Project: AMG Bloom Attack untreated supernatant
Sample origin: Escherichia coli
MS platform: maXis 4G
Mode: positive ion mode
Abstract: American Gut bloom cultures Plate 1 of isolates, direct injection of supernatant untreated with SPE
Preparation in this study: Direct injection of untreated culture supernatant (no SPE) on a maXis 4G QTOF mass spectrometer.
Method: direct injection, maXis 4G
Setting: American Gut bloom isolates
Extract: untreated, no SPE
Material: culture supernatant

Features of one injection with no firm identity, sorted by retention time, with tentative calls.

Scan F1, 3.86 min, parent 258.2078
84.0471  8
86.0960  100 C5H12N+
87.0799  6 C5H11O+
127.0842  11
127.1127  31 C8H15O+
132.0521  10
132.1031  86
164.0650  7
197.1133  15
206.0412  7
212.2033  17
213.2106  7
240.1203  9
247.7653  7
Assignment: Ion C14H28NO3+, likely [M+H]+ of C14H27NO3; structure open. Class: Carboxylic acids and derivatives. This scan alone may not settle the call.
Possible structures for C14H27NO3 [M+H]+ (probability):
- 3-methyl-2-(octanoylamino)pentanoic acid, CCCCCCCC(=O)NC(C(=O)O)C(C)CC (in silico) (0.08)
- Leu-C8:0, CCCCCCCC(=O)NC(CC(C)C)C(=O)O (0.04)
- other (0.88)

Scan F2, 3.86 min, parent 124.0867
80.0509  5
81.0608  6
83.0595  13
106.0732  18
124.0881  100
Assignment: Ion formula probably C6H10N3+.

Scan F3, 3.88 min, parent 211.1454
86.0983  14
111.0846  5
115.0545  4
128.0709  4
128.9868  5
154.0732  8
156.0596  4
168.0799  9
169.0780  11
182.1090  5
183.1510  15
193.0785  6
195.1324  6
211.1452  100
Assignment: Ion formula probably C11H19N2O2+.

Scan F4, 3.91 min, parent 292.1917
82.9410  3
84.0766  4
109.0986  3
120.0808  84 C8H10N+
121.0873  9
127.1083  20
132.9861  3
163.0790  5
166.0861  100 C9H12NO2+
167.0937  5
168.0849  5
174.0689  8
196.9558  6
268.1293  4
Assignment: [M+H]+ of C17H25NO3; probably Phe-C8:0, CCCCCCCC(=O)NC(Cc1ccccc1)C(=O)O or a near isomer. This scan alone may not settle the call.
Possible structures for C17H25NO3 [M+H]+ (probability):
- Phe-C8:0, CCCCCCCC(=O)NC(Cc1ccccc1)C(=O)O (0.38)
- other (0.62)

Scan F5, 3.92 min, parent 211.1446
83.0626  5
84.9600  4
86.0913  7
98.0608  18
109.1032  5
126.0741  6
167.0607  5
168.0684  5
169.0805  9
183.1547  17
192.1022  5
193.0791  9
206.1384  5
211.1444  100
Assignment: [M+H]+ of C11H18N2O2; a weak lead is Cyclo(proline-leucine), CC(C)CC1NC(=O)C2CCCN2C1=O or something close to it.

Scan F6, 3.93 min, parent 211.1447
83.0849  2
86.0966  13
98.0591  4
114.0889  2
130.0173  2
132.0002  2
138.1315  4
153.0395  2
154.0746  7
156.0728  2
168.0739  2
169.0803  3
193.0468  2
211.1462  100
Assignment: Low-mass fragments fit 86.0966 C5H12N+, 83.0849 C6H11+. Often a marker: 86.0966 (leucine or isoleucine immonium); isomers are possible. Ranked ion formulas (unconfirmed): C11H19N2O2+, score 0.19. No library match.

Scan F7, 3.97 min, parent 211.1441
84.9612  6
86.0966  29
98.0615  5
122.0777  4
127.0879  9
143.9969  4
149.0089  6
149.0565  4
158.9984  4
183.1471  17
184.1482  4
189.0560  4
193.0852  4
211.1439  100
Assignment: Ion formula C11H19N2O2+; adduct and structure open.

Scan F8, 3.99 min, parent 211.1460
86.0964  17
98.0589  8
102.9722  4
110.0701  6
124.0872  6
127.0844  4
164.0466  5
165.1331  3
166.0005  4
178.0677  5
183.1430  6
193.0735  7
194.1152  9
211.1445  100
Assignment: Ion formula C11H19N2O2+; adduct and structure open. This scan alone may not settle the call.

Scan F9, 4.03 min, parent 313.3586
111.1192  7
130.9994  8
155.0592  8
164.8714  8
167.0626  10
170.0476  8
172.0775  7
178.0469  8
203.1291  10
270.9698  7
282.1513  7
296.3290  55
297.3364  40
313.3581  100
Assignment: Ion formula probably C20H45N2+. This scan alone may not settle the call.

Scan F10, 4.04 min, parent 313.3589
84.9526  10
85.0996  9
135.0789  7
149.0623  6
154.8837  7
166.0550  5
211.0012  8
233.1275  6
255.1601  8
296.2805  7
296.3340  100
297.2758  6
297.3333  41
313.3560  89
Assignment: Ion formula probably C20H45N2+.

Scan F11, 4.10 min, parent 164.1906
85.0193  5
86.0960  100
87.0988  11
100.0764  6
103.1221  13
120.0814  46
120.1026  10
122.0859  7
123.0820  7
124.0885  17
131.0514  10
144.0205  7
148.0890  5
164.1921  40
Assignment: No formula scored well. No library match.

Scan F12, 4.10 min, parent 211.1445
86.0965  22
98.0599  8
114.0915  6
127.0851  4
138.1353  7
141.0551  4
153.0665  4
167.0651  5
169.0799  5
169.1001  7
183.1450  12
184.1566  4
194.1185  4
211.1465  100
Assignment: Neutral losses: NH3 to 194.1185. Low-mass fragments fit 86.0965 C5H12N+. Often a marker: 86.0965 (leucine or isoleucine immonium); isomers are possible. No formula scored well. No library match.

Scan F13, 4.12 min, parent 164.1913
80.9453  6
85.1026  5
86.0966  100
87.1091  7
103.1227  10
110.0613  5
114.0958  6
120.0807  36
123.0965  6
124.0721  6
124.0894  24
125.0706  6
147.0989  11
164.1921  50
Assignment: No formula scored well. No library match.

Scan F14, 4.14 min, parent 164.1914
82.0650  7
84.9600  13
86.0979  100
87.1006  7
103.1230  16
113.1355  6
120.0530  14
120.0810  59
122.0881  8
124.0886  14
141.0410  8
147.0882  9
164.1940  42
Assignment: No formula scored well. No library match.

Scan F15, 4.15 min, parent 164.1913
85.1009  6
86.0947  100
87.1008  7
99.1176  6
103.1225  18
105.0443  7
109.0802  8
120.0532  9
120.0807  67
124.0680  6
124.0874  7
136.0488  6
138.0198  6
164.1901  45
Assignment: No formula scored well. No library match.

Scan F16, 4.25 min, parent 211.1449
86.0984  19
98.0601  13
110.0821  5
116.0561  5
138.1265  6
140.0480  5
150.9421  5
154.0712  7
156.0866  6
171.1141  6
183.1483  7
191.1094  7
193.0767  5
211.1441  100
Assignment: Ion formula C11H19N2O2+; adduct and structure open.

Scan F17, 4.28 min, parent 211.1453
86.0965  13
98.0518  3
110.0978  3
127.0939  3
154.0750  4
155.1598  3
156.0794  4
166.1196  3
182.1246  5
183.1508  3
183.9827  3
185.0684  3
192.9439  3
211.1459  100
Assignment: Ion C11H19N2O2+, likely [M+H]+ of C11H18N2O2; structure open.

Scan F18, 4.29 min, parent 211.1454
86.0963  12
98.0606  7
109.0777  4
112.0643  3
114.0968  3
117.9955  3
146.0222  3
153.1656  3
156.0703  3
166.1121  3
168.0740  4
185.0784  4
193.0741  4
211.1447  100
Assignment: Ion C11H19N2O2+, likely [M+H]+ of C11H18N2O2; structure open.

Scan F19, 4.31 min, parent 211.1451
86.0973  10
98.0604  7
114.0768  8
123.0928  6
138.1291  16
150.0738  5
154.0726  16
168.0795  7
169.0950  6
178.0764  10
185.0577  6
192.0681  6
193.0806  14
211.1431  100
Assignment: Ion formula C11H19N2O2+; adduct and structure open.

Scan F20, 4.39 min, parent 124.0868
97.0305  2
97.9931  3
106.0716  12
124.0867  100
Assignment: Ion formula probably C6H10N3+.

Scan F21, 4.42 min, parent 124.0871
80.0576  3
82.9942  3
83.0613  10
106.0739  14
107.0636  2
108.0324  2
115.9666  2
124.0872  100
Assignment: Ion formula C6H10N3+; adduct and structure open.

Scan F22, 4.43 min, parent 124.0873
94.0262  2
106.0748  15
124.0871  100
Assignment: Ion formula C6H10N3+; adduct and structure open. This scan alone may not settle the call.

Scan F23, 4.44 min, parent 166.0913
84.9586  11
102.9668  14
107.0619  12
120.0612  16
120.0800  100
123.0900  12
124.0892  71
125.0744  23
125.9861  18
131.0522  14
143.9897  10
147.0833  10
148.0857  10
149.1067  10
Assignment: No formula scored well. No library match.

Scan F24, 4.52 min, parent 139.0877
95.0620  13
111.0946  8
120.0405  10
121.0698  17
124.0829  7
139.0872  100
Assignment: Ion formula probably C7H11N2O+. This scan alone may not settle the call.

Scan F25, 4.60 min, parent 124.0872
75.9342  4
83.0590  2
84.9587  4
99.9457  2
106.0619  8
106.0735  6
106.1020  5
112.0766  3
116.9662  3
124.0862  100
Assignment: Ion formula C6H10N3+; adduct and structure open. This scan alone may not settle the call.

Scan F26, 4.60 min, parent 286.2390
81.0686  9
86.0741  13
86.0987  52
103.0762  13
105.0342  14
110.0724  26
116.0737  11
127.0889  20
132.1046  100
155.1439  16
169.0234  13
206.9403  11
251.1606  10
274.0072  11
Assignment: Ion formula C16H32NO3+; adduct and structure open. Some main peaks are unassigned, so the spectrum may be mixed.

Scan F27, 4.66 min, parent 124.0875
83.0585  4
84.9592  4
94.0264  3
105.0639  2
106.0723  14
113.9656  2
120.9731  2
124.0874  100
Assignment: Ion formula C6H10N3+; adduct and structure open. This scan alone may not settle the call.

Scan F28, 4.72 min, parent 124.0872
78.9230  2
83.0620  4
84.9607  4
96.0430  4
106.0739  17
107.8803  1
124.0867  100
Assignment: Ion formula C6H10N3+; adduct and structure open. This scan alone may not settle the call.

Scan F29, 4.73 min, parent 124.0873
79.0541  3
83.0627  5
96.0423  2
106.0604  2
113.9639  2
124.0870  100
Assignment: Ion formula C6H10N3+; adduct and structure open.
